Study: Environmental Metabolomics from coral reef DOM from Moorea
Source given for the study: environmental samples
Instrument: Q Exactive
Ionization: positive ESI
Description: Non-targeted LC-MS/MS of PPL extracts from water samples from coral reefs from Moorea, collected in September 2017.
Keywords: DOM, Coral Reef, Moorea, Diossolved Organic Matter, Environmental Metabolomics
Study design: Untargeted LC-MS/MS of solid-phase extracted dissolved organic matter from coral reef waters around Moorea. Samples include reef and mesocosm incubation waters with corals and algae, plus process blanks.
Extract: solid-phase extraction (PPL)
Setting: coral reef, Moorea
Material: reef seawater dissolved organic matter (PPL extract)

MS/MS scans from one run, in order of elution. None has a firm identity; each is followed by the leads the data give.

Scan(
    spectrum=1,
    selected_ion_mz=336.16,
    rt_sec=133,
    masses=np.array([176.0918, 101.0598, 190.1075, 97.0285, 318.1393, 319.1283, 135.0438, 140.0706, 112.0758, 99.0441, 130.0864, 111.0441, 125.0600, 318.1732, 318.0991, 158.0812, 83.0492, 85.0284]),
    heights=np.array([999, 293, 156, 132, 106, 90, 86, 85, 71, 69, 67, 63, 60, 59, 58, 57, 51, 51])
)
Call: Low-mass fragments fit 158.0812 C7H12NO3+, 140.0706 C7H10NO2+, 130.0864 C6H12NO2+, 125.0600 C7H9O2+, 112.0758 C6H10NO+, 111.0441 C6H7O2+, 101.0598 C5H9O2+, 99.0441 C5H7O2+, 97.0285 C5H5O2+, 85.0284 C4H5O2+, 83.0492 C5H7O+. No confident formula. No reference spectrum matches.

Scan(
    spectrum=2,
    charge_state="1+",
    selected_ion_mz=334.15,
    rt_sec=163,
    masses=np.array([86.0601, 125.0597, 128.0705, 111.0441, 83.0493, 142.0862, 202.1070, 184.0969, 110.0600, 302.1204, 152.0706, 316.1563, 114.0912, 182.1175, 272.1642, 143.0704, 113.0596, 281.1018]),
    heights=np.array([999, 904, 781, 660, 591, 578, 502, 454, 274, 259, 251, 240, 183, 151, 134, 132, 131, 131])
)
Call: Low-mass fragments fit 152.0706 C8H10NO2+, 143.0704 C7H11O3+, 142.0862 C7H12NO2+, 128.0705 C6H10NO2+, 125.0597 C7H9O2+, 114.0912 C6H12NO+, 113.0596 C6H9O2+, 111.0441 C6H7O2+, 110.0600 C6H8NO+, 86.0601 C4H8NO+, 83.0493 C5H7O+. No confident formula. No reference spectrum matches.

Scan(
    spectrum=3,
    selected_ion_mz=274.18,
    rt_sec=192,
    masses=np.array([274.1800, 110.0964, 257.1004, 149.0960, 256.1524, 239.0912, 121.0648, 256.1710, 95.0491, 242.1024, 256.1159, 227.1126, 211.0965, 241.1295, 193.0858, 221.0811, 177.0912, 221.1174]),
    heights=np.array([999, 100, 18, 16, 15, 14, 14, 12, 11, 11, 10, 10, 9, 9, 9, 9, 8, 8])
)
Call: Low-mass fragments fit 149.0960 C10H13O+, 121.0648 C8H9O+, 110.0964 C7H12N+, 95.0491 C6H7O+. No confident formula. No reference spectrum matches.

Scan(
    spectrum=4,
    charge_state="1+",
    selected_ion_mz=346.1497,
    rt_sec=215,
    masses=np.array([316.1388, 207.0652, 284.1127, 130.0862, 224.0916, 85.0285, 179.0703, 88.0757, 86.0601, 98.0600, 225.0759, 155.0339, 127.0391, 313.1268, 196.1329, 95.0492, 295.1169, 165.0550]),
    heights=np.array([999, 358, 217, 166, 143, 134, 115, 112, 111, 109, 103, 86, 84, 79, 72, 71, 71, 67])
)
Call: Low-mass fragments fit 155.0339 C7H7O4+, 130.0862 C6H12NO2+, 127.0391 C6H7O3+, 98.0600 C5H8NO+, 95.0492 C6H7O+, 88.0757 C4H10NO+, 86.0601 C4H8NO+, 85.0285 C4H5O2+. No confident formula. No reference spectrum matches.

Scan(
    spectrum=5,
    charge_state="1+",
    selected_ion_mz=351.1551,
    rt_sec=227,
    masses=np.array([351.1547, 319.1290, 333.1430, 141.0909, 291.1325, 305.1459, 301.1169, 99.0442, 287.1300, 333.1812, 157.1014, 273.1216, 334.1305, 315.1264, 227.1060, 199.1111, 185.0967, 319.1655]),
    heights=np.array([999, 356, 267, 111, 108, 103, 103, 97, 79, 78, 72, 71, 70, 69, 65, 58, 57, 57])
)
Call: Low-mass fragments fit 157.1014 C12H13+, 141.0909 C8H13O2+, 99.0442 C5H7O2+. No confident formula. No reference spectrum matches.

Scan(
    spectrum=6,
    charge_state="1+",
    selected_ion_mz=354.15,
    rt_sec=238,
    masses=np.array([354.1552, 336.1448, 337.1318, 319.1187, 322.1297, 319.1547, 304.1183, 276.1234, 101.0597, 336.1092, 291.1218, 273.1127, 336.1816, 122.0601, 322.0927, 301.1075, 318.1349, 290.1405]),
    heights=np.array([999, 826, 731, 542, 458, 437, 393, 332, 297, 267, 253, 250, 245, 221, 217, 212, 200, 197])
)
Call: Low-mass fragments fit 122.0601 C7H8NO+, 101.0597 C5H9O2+. No confident formula. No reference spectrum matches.

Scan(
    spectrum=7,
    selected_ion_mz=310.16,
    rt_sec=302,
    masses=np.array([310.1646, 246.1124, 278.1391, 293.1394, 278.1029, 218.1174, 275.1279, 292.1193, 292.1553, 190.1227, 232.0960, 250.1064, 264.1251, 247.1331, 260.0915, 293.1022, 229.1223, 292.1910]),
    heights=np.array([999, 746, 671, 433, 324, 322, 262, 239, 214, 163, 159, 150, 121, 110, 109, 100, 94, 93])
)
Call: No confident formula. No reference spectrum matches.

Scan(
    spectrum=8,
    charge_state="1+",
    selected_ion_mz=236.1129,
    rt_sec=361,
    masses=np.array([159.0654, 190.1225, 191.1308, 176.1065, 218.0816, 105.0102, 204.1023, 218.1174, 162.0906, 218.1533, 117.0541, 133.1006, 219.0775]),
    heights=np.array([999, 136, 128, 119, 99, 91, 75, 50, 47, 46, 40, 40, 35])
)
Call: Low-mass fragments fit 159.0654 C7H11O4+. No confident formula. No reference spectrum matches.

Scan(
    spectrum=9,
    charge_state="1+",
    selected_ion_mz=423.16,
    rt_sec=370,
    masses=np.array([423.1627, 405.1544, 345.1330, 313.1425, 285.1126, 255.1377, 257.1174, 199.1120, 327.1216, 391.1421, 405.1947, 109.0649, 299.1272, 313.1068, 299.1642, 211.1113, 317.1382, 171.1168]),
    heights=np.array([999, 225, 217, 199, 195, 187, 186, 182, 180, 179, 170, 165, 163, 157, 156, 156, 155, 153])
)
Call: Probably not a sample metabolite as such: calcium adduct ion, CaC16H33NO7S+. A better scan would help confirm this.

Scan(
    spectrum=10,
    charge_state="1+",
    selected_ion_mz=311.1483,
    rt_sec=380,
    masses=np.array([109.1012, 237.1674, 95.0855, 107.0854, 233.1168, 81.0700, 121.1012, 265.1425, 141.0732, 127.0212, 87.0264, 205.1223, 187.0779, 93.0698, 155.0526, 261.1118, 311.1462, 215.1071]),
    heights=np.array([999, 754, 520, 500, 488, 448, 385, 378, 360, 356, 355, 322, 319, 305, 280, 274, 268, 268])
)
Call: Low-mass fragments fit 121.1012 C9H13+, 109.1012 C8H13+, 107.0854 C8H11+, 95.0855 C7H11+, 93.0698 C7H9+, 81.0700 C6H9+. No confident formula. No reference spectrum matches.

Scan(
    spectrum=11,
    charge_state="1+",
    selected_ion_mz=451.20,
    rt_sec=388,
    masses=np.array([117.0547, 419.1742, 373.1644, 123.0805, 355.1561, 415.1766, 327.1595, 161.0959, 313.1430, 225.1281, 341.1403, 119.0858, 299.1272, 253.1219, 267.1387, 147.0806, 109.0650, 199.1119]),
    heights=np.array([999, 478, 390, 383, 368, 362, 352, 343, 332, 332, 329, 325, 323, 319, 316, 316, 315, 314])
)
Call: Low-mass fragments fit 123.0805 C8H11O+, 119.0858 C9H11+, 117.0547 C5H9O3+, 109.0650 C7H9O+. No confident formula. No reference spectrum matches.

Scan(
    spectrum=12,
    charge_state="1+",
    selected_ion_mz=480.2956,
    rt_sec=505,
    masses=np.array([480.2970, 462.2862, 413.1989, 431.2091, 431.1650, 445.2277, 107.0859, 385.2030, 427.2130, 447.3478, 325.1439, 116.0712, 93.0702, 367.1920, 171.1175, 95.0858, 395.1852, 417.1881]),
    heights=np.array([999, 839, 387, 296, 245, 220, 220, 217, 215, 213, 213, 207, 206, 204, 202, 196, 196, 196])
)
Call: Low-mass fragments fit 116.0712 C5H10NO2+, 107.0859 C8H11+, 95.0858 C7H11+, 93.0702 C7H9+. No confident formula. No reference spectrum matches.

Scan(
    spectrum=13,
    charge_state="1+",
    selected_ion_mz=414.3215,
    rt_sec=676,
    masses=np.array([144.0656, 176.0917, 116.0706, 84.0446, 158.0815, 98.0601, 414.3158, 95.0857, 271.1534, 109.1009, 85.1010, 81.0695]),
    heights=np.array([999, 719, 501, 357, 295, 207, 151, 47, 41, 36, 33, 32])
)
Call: Low-mass fragments fit 158.0815 C7H12NO3+, 144.0656 C6H10NO3+, 116.0706 C5H10NO2+, 98.0601 C5H8NO+, 84.0446 C4H6NO+. No confident formula. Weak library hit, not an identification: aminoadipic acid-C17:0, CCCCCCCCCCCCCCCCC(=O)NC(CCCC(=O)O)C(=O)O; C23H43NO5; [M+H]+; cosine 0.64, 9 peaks.
